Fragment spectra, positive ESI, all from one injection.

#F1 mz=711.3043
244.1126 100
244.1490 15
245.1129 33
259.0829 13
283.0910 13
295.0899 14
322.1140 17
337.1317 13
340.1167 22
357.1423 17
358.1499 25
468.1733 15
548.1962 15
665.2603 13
Neutral losses: C2H6O to 665.2603. Elutes at 1.3 min.

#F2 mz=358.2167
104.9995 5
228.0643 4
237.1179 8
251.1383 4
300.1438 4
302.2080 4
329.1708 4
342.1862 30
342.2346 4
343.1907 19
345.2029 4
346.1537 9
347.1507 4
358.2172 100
Likely formula C25H27NO ([M+H]+, ion C25H28NO+). Elutes at 4.8 min.

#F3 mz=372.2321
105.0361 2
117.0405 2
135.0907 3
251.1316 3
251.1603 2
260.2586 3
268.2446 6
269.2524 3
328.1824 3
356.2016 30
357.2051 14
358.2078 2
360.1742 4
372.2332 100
Tentative composition C26H30NO+. (p = 0.61). Elutes at 5.1 min.
Peaks: 328.1824 = C24H24O+•; 356.2016 = C25H26NO+ loss of CH4; 372.2332 = precursor

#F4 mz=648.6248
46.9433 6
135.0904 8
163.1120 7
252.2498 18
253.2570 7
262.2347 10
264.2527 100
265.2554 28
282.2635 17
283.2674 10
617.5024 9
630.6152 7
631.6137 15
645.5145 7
Unassigned. Elutes at 7.1 min.

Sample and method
Species: Homo sapiens
MS platform: maXis
Method: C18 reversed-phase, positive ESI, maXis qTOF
Material: sputum
Project: Cross Sectional CF Sputum Samples
Tags: cystic fibrosis, sputum
